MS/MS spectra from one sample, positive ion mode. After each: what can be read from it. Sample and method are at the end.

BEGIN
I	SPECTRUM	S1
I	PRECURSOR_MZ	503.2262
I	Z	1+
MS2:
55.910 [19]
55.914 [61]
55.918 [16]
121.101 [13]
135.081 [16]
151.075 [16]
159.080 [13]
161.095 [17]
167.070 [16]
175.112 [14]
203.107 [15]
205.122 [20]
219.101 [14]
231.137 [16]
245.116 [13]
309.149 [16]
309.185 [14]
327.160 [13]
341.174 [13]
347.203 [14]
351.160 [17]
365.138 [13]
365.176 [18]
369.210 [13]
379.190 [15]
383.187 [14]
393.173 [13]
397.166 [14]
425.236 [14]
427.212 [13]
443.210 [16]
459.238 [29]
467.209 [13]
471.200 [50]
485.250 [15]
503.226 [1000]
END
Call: Mass differences fit CH4O to 471.200. Low-mass fragments fit 167.070 C9H11O3+, 151.075 C9H11O2+, 121.101 C9H13+. Observed at 520 s.

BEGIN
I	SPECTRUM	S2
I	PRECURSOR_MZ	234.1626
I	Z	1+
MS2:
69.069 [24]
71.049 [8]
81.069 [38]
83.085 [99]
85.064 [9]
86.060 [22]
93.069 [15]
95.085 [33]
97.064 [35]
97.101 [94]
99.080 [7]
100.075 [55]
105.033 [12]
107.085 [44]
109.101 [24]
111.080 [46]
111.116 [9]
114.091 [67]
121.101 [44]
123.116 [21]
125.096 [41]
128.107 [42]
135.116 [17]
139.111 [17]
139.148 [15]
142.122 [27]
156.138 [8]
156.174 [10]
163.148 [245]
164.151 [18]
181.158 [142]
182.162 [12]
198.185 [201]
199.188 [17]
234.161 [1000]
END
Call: Tentative composition C12H25ClNO+. Observed at 528 s.
Peak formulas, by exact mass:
234.161 C12H25ClNO+ precursor
198.185 C12H24NO+
142.122 C8H16NO+
139.148 C10H19+
128.107 C7H14NO+
125.096 C8H13O+
123.116 C9H15+
121.101 C9H13+
114.091 C6H12NO+
111.080 C7H11O+
109.101 C8H13+
107.085 C8H11+
100.075 C5H10NO+
97.101 C7H13+
97.064 C6H9O+
95.085 C7H11+
93.069 C7H9+
86.060 C4H8NO+
83.085 C6H11+
81.069 C6H9+
69.069 C5H9+

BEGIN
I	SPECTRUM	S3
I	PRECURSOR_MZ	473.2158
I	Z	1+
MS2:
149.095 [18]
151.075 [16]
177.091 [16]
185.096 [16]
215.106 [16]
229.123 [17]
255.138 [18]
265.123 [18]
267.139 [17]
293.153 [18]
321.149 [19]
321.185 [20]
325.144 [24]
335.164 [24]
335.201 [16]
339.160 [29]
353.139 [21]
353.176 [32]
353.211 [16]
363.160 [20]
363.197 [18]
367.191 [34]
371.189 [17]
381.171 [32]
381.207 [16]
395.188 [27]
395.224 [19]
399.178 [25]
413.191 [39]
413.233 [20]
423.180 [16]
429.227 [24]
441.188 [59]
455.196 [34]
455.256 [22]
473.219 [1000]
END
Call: Mass differences fit CH4O to 441.188. Low-mass fragments fit 151.075 C9H11O2+, 149.095 C10H13O+. Observed at 506 s.

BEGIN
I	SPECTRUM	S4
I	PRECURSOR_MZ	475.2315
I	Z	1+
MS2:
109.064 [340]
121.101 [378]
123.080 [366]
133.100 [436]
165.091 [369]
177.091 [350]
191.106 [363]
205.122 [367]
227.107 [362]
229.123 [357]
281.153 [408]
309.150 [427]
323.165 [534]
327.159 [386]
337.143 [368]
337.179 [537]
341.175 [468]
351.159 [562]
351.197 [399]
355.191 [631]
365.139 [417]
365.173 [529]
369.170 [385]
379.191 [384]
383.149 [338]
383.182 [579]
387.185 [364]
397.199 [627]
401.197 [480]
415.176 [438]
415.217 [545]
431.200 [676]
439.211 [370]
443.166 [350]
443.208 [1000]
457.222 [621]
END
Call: Tentative composition C26H35O8+. Observed at 514 s.

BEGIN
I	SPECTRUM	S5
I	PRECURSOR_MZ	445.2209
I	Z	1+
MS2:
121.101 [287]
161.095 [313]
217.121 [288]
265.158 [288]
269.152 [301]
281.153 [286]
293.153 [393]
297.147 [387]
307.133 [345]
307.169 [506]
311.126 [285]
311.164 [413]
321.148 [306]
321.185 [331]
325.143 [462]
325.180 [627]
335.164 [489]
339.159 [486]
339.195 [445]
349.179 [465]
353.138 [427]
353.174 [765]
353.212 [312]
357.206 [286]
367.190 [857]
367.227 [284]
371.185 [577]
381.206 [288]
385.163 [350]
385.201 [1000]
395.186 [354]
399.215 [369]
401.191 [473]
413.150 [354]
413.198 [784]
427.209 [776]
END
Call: Composition C25H33O7+; not identified further. This scan alone may not settle the call. Observed at 515 s.
Peak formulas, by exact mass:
427.209 C25H31O6+
399.215 C24H31O5+
385.163 C22H25O6+
353.174 C22H25O4+
349.179 C23H25O3+
339.195 C22H27O3+
339.159 C21H23O4+
335.164 C22H23O3+
311.164 C20H23O3+
311.126 C19H19O4+
307.169 C21H23O2+
297.147 C19H21O3+
293.153 C20H21O2+
281.153 C19H21O2+
269.152 C18H21O2+
265.158 C19H21O+
217.121 C14H17O2+
161.095 C11H13O+
121.101 C9H13+

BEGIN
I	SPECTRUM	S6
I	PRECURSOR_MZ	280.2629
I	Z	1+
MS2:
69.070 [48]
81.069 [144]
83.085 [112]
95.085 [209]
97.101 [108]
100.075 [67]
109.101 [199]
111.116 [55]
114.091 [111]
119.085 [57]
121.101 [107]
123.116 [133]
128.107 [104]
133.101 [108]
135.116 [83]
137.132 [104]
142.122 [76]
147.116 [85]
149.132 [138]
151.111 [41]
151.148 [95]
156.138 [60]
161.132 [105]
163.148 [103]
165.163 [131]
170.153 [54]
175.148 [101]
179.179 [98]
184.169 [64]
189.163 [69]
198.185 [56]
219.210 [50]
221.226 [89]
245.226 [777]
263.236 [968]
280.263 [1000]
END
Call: Probably FA 18:2 amide, C18H33NO, as [M+H]+. Observed at 584 s.
Peak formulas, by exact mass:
280.263 C18H34NO+ precursor
263.236 C18H31O+
245.226 C18H29+
221.226 C16H29+
219.210 C16H27+
198.185 C12H24NO+
184.169 C11H22NO+
179.179 C13H23+
170.153 C10H20NO+
165.163 C12H21+
163.148 C12H19+
156.138 C9H18NO+
151.148 C11H19+
151.111 C10H15O+
149.132 C11H17+
147.116 C11H15+
142.122 C8H16NO+
137.132 C10H17+
135.116 C10H15+
133.101 C10H13+
128.107 C7H14NO+
123.116 C9H15+
121.101 C9H13+
119.085 C9H11+
114.091 C6H12NO+
111.116 C8H15+
109.101 C8H13+
100.075 C5H10NO+
97.101 C7H13+
95.085 C7H11+
83.085 C6H11+
81.069 C6H9+
69.070 C5H9+

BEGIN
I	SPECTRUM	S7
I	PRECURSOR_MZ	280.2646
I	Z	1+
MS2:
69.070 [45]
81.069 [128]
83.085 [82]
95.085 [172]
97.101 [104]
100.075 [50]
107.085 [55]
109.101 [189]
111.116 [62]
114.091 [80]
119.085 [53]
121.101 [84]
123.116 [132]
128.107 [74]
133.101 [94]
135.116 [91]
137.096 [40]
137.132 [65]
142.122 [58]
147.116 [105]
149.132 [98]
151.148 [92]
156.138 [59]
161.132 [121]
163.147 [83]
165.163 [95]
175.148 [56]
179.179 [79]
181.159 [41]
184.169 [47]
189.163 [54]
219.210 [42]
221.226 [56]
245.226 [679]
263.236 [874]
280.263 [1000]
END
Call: Low-mass fragments fit 165.163 C12H21+, 163.147 C12H19+, 156.138 C9H18NO+, 151.148 C11H19+, 149.132 C11H17+, 142.122 C8H16NO+, 137.132 C10H17+, 135.116 C10H15+, 128.107 C7H14NO+, 123.116 C9H15+, 121.101 C9H13+, 114.091 C6H12NO+, 111.116 C8H15+, 109.101 C8H13+, 107.085 C8H11+, 100.075 C5H10NO+, 97.101 C7H13+, 95.085 C7H11+, 83.085 C6H11+, 81.069 C6H9+, 69.070 C5H9+. Observed at 585 s.

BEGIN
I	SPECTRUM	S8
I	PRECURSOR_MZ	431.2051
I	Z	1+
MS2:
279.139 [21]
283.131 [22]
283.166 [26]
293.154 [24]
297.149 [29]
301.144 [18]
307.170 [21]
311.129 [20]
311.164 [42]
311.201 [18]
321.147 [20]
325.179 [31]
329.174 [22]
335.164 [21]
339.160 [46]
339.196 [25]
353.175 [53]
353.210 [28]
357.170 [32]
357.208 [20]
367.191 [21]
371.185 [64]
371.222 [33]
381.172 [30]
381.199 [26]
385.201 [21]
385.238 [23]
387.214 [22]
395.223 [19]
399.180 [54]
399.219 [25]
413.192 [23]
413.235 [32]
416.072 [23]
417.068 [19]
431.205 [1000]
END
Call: Tentative composition C24H31O7+. This scan alone may not settle the call. Observed at 525 s.

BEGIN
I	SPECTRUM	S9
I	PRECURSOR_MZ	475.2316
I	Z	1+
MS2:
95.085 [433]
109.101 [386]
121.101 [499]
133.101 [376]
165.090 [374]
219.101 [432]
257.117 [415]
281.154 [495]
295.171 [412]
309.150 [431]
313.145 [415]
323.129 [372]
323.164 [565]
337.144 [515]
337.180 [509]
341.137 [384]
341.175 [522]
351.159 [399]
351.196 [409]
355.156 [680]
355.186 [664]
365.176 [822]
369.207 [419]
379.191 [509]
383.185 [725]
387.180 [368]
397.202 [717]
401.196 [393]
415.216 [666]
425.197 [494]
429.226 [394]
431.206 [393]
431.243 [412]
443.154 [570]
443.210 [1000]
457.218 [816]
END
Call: Tentative composition C26H35O8+. Observed at 518 s.

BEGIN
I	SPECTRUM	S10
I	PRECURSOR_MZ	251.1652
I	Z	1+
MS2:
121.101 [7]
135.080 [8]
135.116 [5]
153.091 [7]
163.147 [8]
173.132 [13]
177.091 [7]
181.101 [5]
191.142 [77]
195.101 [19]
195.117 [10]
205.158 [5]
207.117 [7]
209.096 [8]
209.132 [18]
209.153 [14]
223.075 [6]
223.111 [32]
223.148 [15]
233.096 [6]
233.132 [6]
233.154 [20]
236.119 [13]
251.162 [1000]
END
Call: Mass differences fit H2O to 233.154, C2H2O to 209.153, C4H8 to 195.101. Low-mass fragments fit 173.132 C13H17+, 163.147 C12H19+, 153.091 C9H13O2+, 135.116 C10H15+, 135.080 C9H11O+, 121.101 C9H13+. Observed at 547 s.

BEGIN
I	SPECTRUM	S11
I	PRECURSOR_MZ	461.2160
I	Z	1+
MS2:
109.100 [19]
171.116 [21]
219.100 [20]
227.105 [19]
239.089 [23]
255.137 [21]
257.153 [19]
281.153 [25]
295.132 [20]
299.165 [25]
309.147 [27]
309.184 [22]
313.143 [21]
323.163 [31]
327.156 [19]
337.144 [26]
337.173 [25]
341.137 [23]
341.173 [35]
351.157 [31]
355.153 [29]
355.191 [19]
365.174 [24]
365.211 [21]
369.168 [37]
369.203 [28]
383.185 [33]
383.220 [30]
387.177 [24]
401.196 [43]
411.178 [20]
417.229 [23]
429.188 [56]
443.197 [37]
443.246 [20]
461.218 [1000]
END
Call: Likely formula C25H32O8 ([M+H]+, ion C25H33O8+). This scan alone may not settle the call. Observed at 520 s.
Peak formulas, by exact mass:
461.218 C25H33O8+ precursor
429.188 C24H29O7+
411.178 C24H27O6+
383.220 C24H31O4+
369.168 C22H25O5+
365.174 C23H25O4+
355.153 C21H23O5+
351.157 C22H23O4+
341.173 C21H25O4+
341.137 C20H21O5+
323.163 C21H23O3+
313.143 C19H21O4+
309.184 C21H25O2+
309.147 C20H21O3+
295.132 C19H19O3+
281.153 C19H21O2+
257.153 C17H21O2+
255.137 C17H19O2+
227.105 C15H15O2+
219.100 C13H15O3+
171.116 C13H15+
109.100 C8H13+

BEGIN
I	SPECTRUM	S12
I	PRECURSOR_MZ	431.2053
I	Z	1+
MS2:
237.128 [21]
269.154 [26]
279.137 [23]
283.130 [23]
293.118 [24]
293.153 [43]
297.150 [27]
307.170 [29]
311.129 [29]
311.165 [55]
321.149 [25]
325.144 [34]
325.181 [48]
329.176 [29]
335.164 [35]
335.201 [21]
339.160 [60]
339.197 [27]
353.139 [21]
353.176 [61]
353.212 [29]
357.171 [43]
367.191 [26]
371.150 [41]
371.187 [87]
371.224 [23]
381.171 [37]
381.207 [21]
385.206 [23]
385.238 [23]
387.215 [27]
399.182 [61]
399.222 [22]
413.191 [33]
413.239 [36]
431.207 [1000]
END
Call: Composition C24H31O7+; not identified further. This scan alone may not settle the call. Observed at 508 s.

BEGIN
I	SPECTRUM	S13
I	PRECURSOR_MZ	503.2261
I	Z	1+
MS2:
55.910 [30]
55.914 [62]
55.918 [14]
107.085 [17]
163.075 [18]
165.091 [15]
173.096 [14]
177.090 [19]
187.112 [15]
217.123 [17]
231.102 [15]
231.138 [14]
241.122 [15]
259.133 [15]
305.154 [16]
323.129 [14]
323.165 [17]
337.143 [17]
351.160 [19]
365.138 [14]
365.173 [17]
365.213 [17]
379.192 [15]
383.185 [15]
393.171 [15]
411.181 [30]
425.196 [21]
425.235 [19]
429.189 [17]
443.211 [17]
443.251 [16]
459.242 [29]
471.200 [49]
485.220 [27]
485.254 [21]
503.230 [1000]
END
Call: Mass differences fit CH4O to 471.200. Low-mass fragments fit 107.085 C8H11+. Observed at 506 s.

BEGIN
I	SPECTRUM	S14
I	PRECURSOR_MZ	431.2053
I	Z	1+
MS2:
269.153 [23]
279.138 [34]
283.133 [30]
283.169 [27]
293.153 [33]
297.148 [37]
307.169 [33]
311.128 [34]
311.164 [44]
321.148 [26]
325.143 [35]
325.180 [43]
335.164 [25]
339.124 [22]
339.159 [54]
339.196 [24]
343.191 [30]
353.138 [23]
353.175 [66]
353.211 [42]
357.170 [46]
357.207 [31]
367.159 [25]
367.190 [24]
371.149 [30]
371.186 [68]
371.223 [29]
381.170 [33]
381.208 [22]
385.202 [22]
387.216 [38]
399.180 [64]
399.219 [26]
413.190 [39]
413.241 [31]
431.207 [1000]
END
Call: Composition C24H31O7+; not identified further. This scan alone may not settle the call. Observed at 511 s.

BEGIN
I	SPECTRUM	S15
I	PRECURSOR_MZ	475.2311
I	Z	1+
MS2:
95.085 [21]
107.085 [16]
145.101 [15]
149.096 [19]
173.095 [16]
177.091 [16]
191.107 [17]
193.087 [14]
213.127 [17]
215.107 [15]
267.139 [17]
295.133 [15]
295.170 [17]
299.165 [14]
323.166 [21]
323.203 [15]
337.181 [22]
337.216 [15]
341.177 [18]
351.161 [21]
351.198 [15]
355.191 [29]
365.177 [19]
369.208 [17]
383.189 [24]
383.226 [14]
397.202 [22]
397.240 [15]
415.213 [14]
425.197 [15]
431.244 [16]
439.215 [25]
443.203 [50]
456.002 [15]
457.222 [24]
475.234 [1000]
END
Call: Composition C26H35O8+; not identified further. This scan alone may not settle the call. Observed at 544 s.

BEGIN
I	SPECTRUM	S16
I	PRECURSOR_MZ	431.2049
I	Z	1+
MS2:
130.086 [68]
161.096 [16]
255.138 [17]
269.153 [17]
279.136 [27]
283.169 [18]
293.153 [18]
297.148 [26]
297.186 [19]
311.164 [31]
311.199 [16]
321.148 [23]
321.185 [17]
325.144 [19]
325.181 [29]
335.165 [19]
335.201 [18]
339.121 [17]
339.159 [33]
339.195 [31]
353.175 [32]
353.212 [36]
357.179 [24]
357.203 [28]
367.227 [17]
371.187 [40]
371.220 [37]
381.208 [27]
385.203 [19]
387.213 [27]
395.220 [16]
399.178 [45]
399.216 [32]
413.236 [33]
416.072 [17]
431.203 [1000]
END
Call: Composition C24H31O7+; not identified further. This scan alone may not settle the call. Observed at 535 s.

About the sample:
Source given for the study: environmental samples
MS platform: Q Exactive
Study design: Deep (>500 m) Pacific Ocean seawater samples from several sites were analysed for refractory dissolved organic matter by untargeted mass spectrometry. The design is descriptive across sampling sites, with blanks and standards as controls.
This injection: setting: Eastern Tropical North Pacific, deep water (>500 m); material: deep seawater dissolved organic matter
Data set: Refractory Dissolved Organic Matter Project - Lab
Tags: dissolved organic matter
Repository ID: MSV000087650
